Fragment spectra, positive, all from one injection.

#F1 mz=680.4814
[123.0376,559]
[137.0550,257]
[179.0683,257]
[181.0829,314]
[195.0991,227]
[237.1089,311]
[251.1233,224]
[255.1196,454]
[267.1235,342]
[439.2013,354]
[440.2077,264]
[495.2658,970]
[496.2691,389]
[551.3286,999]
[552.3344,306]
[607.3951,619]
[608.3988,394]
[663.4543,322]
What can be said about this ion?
Ion formula probably C42H67NO4P+. This scan alone may not settle the call. It comes off at 13.8 min.

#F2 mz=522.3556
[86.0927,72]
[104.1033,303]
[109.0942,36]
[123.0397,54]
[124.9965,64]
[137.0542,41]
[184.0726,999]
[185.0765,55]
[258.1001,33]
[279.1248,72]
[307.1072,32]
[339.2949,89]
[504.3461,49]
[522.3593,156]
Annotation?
The ion is C26H53NO7P+. Class: Glycerophospholipids. This scan alone may not settle the call. Estimated probability 0.98. It comes off at 8.0 min.
Peaks: 184.0726: C5H15NO4P+ | 504.3461: C26H51NO6P+ | 522.3593: C26H53NO7P+ precursor

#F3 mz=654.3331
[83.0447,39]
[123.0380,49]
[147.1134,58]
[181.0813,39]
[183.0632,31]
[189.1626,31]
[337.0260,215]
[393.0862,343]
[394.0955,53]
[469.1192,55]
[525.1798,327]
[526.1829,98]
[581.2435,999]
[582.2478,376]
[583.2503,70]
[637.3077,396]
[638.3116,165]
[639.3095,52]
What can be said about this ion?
Losses from the precursor: NH3 to 637.3077. Formula candidates: C42H44N3O4+ (91% of fragment height). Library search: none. It comes off at 9.9 min.

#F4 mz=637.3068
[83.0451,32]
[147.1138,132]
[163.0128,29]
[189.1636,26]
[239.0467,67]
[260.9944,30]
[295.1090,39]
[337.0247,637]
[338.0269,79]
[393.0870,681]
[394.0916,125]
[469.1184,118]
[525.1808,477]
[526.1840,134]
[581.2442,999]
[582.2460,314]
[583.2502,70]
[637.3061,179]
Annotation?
Ion formula probably C33H51O8P2+. Estimated probability 0.58. It comes off at 9.9 min.
Peaks: 393.0870: C15H23O8P2+ | 469.1184: C21H27O8P2+ | 525.1808: C25H35O8P2+ | 581.2442: C29H43O8P2+ | 637.3061: C33H51O8P2+ precursor
Structure candidates for C33H50O8P2 [M+H]+, most likely first: CC(C)(C)c1ccc(OP2(=O)OCC3(CO2)COP(=O)(Oc2ccc(C(C)(C)C)cc2C(C)(C)C)OC3)c(C(C)(C)C)c1: 0.44 | other: 0.56

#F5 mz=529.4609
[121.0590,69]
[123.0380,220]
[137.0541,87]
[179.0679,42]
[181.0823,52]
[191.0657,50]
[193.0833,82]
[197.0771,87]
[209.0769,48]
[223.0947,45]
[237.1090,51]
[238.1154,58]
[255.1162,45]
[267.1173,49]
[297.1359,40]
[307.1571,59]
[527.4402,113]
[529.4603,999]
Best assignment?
Ion formula probably C33H62NaO3+. Another ion of the same compound would help confirm this. It comes off at 12.0 min.

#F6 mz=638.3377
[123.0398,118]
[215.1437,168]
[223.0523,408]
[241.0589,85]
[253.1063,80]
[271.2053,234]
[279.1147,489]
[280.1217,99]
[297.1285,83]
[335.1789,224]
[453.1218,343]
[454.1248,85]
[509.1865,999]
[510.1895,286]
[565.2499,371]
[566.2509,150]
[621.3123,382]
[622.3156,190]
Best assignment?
[M+NH4]+ of C33H50O7P2; best candidate, uncertain: CC(C)(C)c1ccc(OP2OCC3(CO2)COP(=O)(Oc2ccc(C(C)(C)C)cc2C(C)(C)C)OC3)c(C(C)(C)C)c1. Estimated probability 0.51. It comes off at 11.1 min.
Peaks: 215.1437: C15H19O+ | 271.2053: C19H27O+ | 297.1285: C22H17O+ | 453.1218: C21H27O7P2+ | 509.1865: C25H35O7P2+ | 565.2499: C29H43O7P2+ | 621.3123: C33H51O7P2+
Structure candidates for C33H50O7P2 [M+NH4]+, most likely first: CC(C)(C)c1ccc(OP2OCC3(CO2)COP(=O)(Oc2ccc(C(C)(C)C)cc2C(C)(C)C)OC3)c(C(C)(C)C)c1: 0.51 | other: 0.49

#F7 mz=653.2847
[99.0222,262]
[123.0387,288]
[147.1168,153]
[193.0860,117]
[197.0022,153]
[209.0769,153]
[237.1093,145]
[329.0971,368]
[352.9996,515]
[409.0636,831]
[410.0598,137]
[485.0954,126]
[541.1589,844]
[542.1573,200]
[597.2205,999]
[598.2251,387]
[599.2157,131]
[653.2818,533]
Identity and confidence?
Losses from the precursor: C4H8 to 597.2205. Small ions: 147.1168 C11H15+. No formula scored well. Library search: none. It comes off at 10.6 min.

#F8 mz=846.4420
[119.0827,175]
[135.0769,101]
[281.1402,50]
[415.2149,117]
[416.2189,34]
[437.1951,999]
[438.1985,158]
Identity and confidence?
Ion formula probably C48H64NO12+. Another ion of the same compound would help confirm this. Estimated probability 0.74. It comes off at 6.9 min.
Peaks: 415.2149: C17H35O11+ | 437.1951: C26H29O6+

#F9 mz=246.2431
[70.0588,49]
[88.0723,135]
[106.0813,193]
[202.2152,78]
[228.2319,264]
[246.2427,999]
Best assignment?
Ion C14H32NO2+, likely [M+H]+ of C14H31NO2; structure open. It comes off at 5.4 min.

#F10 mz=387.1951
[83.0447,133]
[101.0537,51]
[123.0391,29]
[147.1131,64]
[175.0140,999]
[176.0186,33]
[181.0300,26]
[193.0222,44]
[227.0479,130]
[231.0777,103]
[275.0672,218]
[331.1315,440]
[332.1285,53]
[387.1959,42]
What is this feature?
Ion formula probably C19H32O6P+. Estimated probability 0.66. It comes off at 6.8 min.
Peaks: 175.0140: C6H8O4P+ | 227.0479: C10H12O4P+ | 231.0777: C10H16O4P+ | 275.0672: C11H16O6P+ | 331.1315: C15H24O6P+ | 387.1959: C19H32O6P+ precursor
Structure candidates for C19H31O6P [M+H]+, most likely first: CC(C)(C)c1ccc(OP2(=O)OCC(CO)(CO)CO2)c(C(C)(C)C)c1 (in silico): 0.18 | other: 0.82

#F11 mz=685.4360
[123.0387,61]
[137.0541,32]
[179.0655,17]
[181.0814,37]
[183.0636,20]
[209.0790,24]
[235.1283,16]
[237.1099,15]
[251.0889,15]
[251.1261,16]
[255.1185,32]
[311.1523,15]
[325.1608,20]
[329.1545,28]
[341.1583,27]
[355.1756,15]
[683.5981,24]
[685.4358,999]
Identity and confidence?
Ion formula probably C42H63NaO4P+. Another ion of the same compound would help confirm this. It comes off at 13.7 min.

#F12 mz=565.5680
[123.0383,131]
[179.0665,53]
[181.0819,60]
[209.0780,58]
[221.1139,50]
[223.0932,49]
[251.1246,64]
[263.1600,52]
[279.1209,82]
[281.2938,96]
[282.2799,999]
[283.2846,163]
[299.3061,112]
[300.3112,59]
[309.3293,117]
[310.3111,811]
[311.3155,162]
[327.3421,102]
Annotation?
[M+H]+ of C36H72N2O2; a weak lead is N-[2-(hexadecanoylamino)ethyl]octadecanamide, CCCCCCCCCCCCCCCCCC(=O)NCCNC(=O)CCCCCCCCCCCCCCC or something close to it. This scan alone may not settle the call. Estimated probability 0.69. It comes off at 12.0 min.
Peaks: 281.2938: C18H37N2+ | 282.2799: C18H36NO+ | 299.3061: C18H39N2O+ | 310.3111: C20H40NO+
Structure candidates for C36H72N2O2 [M+H]+, most likely first: N-[2-(hexadecanoylamino)ethyl]octadecanamide, CCCCCCCCCCCCCCCCCC(=O)NCCNC(=O)CCCCCCCCCCCCCCC: 0.69 | other: 0.31

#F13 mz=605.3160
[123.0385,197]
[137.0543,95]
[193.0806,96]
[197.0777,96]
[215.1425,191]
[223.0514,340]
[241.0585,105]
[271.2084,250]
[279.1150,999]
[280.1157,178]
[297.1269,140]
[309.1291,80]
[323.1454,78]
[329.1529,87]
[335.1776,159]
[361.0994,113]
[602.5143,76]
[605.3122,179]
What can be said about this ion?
Ion C33H51O6P2+, likely [M+H]+ of C33H50O6P2; structure open. Estimated probability 0.74. It comes off at 12.5 min.
Peaks: 215.1425: C15H19O+ | 223.0514: C11H12O3P+ | 309.1291: C23H17O+ | 335.1776: C19H28O3P+ | 605.3122: C33H51O6P2+ precursor
Structure candidates for C33H50O6P2 [M+H]+, most likely first: Bis (2,4-di-tert-butylphenyl) pentaerythritol diphosphite, CC(C)(C)c1ccc(OP2OCC3(CO2)COP(Oc2ccc(C(C)(C)C)cc2C(C)(C)C)OC3)c(C(C)(C)C)c1: 0.30 | other: 0.70

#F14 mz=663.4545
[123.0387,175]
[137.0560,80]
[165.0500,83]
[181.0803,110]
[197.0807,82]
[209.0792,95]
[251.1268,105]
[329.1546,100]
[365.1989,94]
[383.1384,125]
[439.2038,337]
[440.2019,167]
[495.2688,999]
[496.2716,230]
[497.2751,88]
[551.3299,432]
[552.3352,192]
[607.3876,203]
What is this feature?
[M+H]+ of C42H63O4P, probably Tris(2,4-di-tert-butylphenyl)phosphate, CC(C)(C)c1ccc(OP(=O)(Oc2ccc(C(C)(C)C)cc2C(C)(C)C)Oc2ccc(C(C)(C)C)cc2C(C)(C)C)c(C(C)(C)C)c1. Estimated probability 0.77. It comes off at 13.8 min.
Peaks: 383.1384: C22H24O4P+ | 439.2038: C26H32O4P+ | 495.2688: C30H40O4P+ | 551.3299: C34H48O4P+ | 607.3876: C38H56O4P+
Structure candidates for C42H63O4P [M+H]+, most likely first: Tris(2,4-di-tert-butylphenyl)phosphate, CC(C)(C)c1ccc(OP(=O)(Oc2ccc(C(C)(C)C)cc2C(C)(C)C)Oc2ccc(C(C)(C)C)cc2C(C)(C)C)c(C(C)(C)C)c1: 0.77 | other: 0.23

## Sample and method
Source: Homo sapiens
Acquired on: maXis
Sample metadata: extract: ethyl acetate and methanol; material: sputum; method: Bruker maXis Impact II, C18 reversed-phase LC-MS/MS; clinical group: cystic fibrosis
Study: Longitudinal CF Sputum Samples
Repository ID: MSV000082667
